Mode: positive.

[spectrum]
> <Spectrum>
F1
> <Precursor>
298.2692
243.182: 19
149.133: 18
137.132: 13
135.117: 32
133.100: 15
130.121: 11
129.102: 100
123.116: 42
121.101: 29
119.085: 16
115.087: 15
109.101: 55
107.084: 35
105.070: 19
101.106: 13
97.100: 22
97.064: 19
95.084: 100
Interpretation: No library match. No formula scored well. Small ions: 97.100 C7H13+. It comes off at 465 s.

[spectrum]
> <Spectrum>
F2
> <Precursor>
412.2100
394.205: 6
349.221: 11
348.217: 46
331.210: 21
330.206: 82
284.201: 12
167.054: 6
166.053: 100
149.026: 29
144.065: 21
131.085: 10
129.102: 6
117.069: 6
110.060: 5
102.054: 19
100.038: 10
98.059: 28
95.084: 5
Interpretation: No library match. Formula candidates: C21H34NO5S+ (94% of fragment height). Small ions: 102.054 C4H8NO2+. It comes off at 477 s.

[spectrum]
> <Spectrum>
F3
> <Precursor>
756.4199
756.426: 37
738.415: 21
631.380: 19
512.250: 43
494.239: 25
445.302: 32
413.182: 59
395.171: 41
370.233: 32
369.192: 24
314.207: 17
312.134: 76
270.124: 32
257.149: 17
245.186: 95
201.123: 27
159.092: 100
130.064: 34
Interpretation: [M+H]+ of C38H57N7O9; a weak lead is CCC(C)C1NC(=O)C(C(C)C)NC(=O)C(C(C)O)NC(=O)C(Cc2c[nH]c3ccccc23)NC(=O)C(NC(C)=O)C(C)OC(=O)C(CC(C)C)NC1=O or something close to it. Class: Peptidomimetics. It comes off at 488 s.
Possible structures for C38H57N7O9 [M+H]+ (probability): CCC(C)C1NC(=O)C(C(C)C)NC(=O)C(C(C)O)NC(=O)C(Cc2c[nH]c3ccccc23)NC(=O)C(NC(C)=O)C(C)OC(=O)C(CC(C)C)NC1=O (38%); none of these (62%)

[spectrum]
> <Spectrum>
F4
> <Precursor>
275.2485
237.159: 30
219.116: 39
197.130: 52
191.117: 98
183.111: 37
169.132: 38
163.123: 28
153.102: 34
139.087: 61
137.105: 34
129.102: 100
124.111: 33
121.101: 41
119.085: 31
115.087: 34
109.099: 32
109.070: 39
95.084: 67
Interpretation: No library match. No formula scored well. It comes off at 458 s.

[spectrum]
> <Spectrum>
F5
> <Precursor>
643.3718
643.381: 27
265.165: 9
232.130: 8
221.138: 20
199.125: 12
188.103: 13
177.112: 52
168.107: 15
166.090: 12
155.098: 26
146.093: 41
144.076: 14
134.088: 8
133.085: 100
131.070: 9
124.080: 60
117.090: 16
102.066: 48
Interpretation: Ion C33H51N6O7+, likely [M+H]+ of C33H50N6O7; structure open. Class: Carboxylic acids and derivatives. This scan alone may not settle the call. It comes off at 484 s.

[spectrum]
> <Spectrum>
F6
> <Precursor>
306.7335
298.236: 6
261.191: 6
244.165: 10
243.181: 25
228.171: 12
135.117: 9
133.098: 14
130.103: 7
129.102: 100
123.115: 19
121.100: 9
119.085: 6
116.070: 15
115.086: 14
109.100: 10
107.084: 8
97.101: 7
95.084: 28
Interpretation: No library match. No formula scored well. Small ions: 97.101 C7H13+. It comes off at 469 s.

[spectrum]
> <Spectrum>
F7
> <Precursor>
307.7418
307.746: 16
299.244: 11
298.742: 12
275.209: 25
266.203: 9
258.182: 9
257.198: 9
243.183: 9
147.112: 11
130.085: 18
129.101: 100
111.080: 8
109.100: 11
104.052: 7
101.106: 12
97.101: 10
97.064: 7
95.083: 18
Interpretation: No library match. No formula scored well. Small ions: 101.106 C5H13N2+, 97.101 C7H13+. It comes off at 462 s.

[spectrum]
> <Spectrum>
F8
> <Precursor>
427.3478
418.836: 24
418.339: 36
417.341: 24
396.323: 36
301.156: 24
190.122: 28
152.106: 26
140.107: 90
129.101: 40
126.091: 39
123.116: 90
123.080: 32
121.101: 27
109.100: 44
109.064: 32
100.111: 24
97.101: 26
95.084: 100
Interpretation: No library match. Formula candidates: C24H47N2O4+ (79% of fragment height). Small ions: 100.111 C6H14N+, 97.101 C7H13+. It comes off at 481 s.

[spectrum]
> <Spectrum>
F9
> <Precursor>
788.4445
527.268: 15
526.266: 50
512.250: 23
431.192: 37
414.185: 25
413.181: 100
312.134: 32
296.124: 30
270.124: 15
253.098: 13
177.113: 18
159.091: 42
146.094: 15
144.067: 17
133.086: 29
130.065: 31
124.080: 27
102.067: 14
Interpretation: Ion formula probably C39H62N7O10+. It comes off at 468 s.

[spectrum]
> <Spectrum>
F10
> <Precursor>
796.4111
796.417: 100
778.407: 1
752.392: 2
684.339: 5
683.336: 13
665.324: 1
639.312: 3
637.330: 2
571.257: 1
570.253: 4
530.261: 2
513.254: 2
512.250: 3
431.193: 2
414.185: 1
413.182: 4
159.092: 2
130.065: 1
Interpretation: Ion formula probably C38H59N7NaO10+. Another ion of the same compound would help confirm this. It comes off at 446 s.

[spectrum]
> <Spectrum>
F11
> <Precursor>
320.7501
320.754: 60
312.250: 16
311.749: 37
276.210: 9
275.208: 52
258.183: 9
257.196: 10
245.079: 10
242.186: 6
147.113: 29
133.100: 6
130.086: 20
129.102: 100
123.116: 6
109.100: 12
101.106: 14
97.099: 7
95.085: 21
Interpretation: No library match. No formula scored well. Small ions: 101.106 C5H13N2+, 97.099 C7H13+. It comes off at 477 s.

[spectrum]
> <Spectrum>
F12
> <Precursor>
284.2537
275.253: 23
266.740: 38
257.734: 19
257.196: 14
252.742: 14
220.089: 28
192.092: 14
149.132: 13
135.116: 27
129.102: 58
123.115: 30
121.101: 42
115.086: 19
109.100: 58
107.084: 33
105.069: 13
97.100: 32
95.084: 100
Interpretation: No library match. No formula scored well. It comes off at 455 s.

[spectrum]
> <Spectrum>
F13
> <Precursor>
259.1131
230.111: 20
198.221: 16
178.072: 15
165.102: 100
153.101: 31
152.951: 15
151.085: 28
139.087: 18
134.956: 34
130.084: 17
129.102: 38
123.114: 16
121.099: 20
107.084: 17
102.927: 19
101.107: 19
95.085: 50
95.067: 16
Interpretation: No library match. No formula scored well. Small ions: 101.107 C5H13N2+. It comes off at 455 s.

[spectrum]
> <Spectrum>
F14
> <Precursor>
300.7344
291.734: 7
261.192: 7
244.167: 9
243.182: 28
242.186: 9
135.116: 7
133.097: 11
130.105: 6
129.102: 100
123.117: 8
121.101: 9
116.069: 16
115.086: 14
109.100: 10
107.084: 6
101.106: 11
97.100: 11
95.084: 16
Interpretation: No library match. No formula scored well. Small ions: 97.100 C7H13+. It comes off at 461 s.

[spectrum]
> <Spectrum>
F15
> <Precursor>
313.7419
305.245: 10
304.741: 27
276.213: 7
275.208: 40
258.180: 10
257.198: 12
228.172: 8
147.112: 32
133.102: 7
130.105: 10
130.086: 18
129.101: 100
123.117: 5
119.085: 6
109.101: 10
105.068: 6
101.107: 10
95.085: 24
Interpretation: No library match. No formula scored well. Small ions: 109.101 C8H13+, 101.107 C5H13N2+. It comes off at 467 s.

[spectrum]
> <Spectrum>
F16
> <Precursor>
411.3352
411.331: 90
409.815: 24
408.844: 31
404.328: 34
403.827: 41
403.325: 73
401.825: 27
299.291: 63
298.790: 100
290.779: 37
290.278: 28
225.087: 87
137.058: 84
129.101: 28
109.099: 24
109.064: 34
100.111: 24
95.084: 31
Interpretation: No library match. No formula scored well. Small ions: 100.111 C6H14N+. It comes off at 474 s.

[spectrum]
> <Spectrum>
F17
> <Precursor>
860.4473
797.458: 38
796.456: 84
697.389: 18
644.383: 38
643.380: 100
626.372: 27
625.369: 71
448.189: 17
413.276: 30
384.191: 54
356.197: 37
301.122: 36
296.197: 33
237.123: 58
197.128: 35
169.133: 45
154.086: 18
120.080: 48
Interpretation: Ion C42H66N7O10S+, likely [M+H]+ of C42H65N7O10S; structure open. It comes off at 462 s.

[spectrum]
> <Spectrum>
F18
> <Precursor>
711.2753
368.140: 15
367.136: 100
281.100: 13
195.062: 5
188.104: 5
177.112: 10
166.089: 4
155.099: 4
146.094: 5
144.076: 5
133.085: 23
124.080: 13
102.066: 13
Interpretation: Ion formula probably C32H48NaO16+. It comes off at 454 s.
Possible structures for C16H24O8 [2M+Na]+ (probability): CC1CC(=O)OC(C)CC(=O)OC(C)CC(=O)OC(C)CC(=O)O1 (30%); none of these (70%)

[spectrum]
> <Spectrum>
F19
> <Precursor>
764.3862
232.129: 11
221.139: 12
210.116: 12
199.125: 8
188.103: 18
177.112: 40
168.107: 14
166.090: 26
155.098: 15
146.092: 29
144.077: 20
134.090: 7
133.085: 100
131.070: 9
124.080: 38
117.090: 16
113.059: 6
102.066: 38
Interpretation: Ion formula probably C37H55N7NaO9+. This scan alone may not settle the call. It comes off at 471 s.

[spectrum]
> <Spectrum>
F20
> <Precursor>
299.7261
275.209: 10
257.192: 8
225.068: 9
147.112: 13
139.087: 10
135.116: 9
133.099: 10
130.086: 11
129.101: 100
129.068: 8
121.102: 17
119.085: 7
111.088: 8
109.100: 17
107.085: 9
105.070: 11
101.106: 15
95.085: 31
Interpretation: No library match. No formula scored well. It comes off at 449 s.

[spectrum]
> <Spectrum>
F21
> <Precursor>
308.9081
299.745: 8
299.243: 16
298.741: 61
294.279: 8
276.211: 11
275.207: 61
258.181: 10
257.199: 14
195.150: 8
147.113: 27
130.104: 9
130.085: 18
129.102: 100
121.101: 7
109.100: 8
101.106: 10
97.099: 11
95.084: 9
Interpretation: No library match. No formula scored well. Small ions: 101.106 C5H13N2+, 97.099 C7H13+. It comes off at 458 s.

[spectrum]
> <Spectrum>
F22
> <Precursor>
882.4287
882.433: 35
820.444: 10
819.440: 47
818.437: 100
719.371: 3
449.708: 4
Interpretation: Ion C42H65N7NaO10S+, likely [M+Na]+ of C42H65N7O10S; structure open. Another ion of the same compound would help confirm this. It comes off at 463 s.

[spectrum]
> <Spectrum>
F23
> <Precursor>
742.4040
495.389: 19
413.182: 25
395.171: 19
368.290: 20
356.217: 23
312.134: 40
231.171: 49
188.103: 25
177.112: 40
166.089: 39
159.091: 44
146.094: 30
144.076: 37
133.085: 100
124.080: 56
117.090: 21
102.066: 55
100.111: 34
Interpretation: Ion C37H56N7O9+, likely [M+H]+ of C37H55N7O9; structure open. This scan alone may not settle the call. It comes off at 468 s.

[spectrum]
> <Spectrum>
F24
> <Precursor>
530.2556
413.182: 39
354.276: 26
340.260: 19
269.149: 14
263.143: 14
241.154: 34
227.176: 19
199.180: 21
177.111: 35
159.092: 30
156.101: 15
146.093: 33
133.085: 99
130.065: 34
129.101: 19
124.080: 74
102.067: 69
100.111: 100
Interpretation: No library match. No formula scored well. Small ions: 100.111 C6H14N+. It comes off at 447 s.

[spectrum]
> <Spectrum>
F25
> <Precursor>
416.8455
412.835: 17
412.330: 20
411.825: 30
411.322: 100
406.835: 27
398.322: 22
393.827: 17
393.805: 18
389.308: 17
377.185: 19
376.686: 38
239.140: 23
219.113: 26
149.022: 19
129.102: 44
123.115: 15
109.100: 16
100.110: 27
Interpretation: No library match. No formula scored well. It comes off at 460 s.

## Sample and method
Species: Photorhabdus or Xenorhabdus
Acquired on: impact
Preparation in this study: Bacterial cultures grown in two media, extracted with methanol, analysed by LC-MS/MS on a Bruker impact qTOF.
Extract: methanol
Material: bacterial culture extract
Method: Bruker impact qTOF LC-MS/MS
Data set: PhotoXeno Thai screen
MassIVE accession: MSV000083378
